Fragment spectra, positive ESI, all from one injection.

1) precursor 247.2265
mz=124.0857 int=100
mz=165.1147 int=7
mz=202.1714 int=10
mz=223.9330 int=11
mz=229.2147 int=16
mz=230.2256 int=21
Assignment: Tentative composition C14H31O3+. This scan alone may not settle the call. Much of the strong signal is not assigned to this ion. Retention 7.0 min.

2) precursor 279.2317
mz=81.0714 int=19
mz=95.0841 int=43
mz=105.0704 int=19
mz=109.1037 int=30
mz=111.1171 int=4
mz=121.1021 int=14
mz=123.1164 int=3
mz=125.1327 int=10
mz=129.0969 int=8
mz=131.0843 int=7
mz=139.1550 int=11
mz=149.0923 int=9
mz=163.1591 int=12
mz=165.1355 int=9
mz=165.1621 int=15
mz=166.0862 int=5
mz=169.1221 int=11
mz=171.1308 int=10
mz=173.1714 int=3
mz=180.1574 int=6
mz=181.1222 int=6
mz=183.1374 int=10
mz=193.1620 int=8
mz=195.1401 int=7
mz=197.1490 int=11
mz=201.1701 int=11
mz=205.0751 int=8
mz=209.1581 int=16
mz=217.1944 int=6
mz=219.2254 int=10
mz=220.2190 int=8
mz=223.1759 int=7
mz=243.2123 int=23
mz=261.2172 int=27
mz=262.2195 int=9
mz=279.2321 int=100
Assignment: Composition C18H31O2+; not identified further. Retention 7.1 min.

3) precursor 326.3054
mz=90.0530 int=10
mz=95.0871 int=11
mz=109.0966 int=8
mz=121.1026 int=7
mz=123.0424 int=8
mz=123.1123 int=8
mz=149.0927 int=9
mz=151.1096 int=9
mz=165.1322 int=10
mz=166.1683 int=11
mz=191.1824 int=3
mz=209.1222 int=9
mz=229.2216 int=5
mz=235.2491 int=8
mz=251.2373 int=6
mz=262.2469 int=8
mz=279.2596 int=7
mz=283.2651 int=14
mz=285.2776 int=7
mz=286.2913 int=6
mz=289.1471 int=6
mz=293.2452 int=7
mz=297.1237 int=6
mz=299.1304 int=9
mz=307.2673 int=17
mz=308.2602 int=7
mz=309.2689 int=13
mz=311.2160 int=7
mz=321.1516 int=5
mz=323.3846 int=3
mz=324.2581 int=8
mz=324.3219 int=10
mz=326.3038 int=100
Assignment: Composition C20H40NO2+; not identified further. Retention 7.0 min.

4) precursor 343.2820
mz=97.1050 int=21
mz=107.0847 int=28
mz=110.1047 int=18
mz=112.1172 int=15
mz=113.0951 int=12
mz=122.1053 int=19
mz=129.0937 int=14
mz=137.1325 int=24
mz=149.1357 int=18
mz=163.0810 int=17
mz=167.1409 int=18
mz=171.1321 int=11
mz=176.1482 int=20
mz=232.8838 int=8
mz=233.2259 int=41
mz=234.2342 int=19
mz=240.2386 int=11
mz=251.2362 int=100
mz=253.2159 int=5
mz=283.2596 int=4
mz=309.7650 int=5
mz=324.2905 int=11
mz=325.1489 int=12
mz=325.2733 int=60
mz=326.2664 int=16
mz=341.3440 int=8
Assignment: Likely the lipid MG 17:1 (C20H38O4, [M+H]+). Estimated probability 0.75. Retention 7.1 min.
Peak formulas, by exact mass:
  m/z 107.0847 C8H11+
  m/z 113.0951 C7H13O+
  m/z 137.1325 C10H17+
  m/z 233.2259 C17H29+
  m/z 251.2362 C17H31O+ loss of C3H8O3
  m/z 253.2159 C16H29O2+ loss of C4H10O2
  m/z 325.2733 C20H37O3+ loss of H2O

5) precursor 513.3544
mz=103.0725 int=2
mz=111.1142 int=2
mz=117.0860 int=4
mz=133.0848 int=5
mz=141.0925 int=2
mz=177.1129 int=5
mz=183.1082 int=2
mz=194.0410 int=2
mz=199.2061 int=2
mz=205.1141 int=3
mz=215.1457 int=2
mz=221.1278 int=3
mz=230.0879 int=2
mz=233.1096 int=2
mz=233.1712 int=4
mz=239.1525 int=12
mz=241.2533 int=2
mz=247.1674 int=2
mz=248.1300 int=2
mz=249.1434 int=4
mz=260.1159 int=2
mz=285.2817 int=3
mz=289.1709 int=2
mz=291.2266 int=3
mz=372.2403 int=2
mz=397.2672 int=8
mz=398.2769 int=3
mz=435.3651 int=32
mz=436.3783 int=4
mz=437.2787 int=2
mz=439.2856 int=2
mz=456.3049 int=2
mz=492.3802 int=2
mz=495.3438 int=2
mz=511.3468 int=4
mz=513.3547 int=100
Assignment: Tentative composition C32H49O5+. This scan alone may not settle the call. Retention 6.9 min.

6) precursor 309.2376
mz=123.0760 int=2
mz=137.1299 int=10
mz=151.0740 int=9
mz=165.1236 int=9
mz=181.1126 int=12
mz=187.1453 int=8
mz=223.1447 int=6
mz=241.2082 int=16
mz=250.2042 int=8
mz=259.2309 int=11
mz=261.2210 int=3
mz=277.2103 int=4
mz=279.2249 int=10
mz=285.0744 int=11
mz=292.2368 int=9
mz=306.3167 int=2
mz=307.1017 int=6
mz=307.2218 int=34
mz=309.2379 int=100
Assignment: Tentative composition C17H34NaO3+. This ion alone may not settle the call. Retention 7.0 min.

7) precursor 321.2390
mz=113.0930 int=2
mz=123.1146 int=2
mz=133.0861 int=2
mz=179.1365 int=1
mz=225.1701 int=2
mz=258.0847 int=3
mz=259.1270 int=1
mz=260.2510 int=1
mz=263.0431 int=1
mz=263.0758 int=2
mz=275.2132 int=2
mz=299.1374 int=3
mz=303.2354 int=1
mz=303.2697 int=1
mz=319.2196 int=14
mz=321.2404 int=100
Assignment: Composition C20H33O3+; not identified further. This scan alone may not settle the call. Retention 7.0 min.

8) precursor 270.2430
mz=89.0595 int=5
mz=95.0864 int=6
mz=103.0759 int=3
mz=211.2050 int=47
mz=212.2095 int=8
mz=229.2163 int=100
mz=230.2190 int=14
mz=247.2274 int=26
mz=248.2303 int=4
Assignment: Tentative composition C16H32NO2+. Estimated probability 0.84. Retention 7.0 min.
Peak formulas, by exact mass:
  m/z 95.0864 C7H11+
  m/z 211.2050 C14H27O+ loss of C2H5NO
  m/z 229.2163 C14H29O2+ loss of C2H3N

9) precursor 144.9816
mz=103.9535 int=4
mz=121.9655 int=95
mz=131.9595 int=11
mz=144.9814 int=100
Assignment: Likely inorganic or metal-containing ion. Estimated probability 0.80. Retention 6.9 min.

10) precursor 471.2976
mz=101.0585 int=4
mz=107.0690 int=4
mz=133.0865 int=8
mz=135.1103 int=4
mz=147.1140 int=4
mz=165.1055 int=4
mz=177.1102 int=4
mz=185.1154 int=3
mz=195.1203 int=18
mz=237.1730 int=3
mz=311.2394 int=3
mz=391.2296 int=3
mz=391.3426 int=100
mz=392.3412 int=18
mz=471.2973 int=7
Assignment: [M+H]+ of C22H46O8S; a weak lead is CCCCCCCCCCCCCCOCCOCCOCCOCCOS(=O)(=O)O or something close to it. Likely class: Organic sulfuric acids and derivatives. Estimated probability 0.68. Retention 6.9 min.
Peak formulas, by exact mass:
  m/z 101.0585 C5H9O2+
  m/z 133.0865 C6H13O3+
  m/z 195.1203 C12H19S+
  m/z 391.3426 C22H47O5+ loss of SO3
  m/z 471.2973 precursor
Candidates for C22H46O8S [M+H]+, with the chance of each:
  CCCCCCCCCCCCCCOCCOCCOCCOCCOS(=O)(=O)O: 0.68
  none of these: 0.32

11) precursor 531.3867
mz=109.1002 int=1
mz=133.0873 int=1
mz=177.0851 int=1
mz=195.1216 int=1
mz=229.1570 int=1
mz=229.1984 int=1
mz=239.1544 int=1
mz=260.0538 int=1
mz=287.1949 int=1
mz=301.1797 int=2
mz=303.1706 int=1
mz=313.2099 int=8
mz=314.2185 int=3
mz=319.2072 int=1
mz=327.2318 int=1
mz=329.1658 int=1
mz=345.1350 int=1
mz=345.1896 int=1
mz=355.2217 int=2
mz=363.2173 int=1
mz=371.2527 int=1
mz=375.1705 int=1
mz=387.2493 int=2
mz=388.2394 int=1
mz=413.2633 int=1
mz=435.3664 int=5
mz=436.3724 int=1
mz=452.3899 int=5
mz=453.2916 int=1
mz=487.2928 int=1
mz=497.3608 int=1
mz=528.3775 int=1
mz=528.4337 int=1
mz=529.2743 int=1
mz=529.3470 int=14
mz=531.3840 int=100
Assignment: Composition C27H56NaO8+; not identified further. This ion alone may not settle the call. Retention 7.0 min.

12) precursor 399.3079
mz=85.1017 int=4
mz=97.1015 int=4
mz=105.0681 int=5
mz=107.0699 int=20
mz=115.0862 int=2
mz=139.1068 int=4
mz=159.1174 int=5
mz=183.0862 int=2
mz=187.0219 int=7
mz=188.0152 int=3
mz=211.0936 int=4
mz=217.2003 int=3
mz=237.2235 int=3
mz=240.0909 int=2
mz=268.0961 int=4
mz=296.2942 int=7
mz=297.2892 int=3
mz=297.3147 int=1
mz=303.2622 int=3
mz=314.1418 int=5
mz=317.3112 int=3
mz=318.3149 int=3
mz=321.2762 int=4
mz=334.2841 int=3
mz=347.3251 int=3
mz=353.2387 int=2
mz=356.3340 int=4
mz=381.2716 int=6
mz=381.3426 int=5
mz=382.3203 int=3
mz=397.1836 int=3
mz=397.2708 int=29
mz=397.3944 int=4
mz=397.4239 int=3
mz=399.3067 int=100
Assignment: Composition C21H44NaO5+; not identified further. This ion alone may not settle the call. Retention 7.1 min.

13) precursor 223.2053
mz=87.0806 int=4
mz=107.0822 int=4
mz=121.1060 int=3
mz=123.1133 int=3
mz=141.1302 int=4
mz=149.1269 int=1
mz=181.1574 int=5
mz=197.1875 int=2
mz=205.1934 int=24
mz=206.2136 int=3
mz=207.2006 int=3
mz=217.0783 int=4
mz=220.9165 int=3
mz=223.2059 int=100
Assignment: Ion C15H27O+, likely [M+H]+ of C15H26O; structure open. Estimated probability 0.87. Retention 6.9 min.
Peak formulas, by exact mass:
  m/z 87.0806 C5H11O+
  m/z 181.1574 C12H21O+ loss of C3H6
  m/z 205.1934 C15H25+ loss of H2O
  m/z 223.2059 precursor
Candidates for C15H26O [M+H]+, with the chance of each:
  Guaiol(-), CC1CCC(C(C)(C)O)CC2=C1CCC2C: 0.22
  CC1(C)CCCC2(C)C1CCC1OCC12C: 0.05
  Junicedranol, CC1(C)CCCC2(C)C3(C)CCC12CC3O: 0.04
  none of these: 0.69

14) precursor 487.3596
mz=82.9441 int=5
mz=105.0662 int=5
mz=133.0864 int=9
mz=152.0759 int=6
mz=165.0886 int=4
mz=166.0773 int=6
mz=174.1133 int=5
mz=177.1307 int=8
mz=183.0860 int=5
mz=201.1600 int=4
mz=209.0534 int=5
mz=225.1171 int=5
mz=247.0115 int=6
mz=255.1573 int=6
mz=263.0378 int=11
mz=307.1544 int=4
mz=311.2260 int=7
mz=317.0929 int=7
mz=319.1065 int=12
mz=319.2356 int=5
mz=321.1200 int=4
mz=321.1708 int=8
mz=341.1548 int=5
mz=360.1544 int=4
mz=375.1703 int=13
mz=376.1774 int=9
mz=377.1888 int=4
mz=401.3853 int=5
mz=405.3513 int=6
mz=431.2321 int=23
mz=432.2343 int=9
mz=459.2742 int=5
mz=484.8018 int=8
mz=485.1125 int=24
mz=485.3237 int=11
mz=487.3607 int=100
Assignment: Tentative composition C25H52NaO7+. This ion alone may not settle the call. Retention 7.1 min.

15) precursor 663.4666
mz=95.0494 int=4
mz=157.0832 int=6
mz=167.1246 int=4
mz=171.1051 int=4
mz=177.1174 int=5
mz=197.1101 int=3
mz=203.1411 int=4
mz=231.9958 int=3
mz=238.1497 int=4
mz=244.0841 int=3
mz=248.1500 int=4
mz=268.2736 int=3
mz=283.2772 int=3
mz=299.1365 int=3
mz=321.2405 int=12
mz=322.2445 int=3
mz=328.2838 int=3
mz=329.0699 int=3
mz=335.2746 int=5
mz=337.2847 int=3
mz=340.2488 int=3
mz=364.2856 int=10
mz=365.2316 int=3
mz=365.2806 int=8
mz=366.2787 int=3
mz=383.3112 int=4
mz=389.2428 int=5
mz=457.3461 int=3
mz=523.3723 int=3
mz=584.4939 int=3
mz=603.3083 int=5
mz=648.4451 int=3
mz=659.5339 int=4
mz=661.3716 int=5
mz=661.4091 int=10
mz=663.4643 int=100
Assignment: Tentative composition C33H68NaO11+. This ion alone may not settle the call. Retention 7.0 min.

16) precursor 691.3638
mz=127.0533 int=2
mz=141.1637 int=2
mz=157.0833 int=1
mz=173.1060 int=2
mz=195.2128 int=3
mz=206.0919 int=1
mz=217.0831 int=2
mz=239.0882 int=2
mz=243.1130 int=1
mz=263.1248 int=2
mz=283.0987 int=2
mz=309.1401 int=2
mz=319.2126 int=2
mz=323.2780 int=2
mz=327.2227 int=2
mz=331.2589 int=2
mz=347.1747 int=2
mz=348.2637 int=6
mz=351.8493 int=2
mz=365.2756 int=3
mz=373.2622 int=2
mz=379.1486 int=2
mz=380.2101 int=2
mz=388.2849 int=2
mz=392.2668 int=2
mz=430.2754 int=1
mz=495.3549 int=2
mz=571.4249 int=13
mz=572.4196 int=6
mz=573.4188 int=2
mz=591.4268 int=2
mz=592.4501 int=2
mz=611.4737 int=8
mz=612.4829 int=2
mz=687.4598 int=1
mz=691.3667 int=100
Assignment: Tentative composition C35H56NaO12+. This scan alone may not settle the call. Retention 7.1 min.

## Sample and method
Organism or sample type: Homo sapiens
Instrument: maXis
Preparation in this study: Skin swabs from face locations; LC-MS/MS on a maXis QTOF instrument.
Run details: material: facial skin swab; time: day 14, 0 hours after use; treatment: Colgate facial cleanser
Title: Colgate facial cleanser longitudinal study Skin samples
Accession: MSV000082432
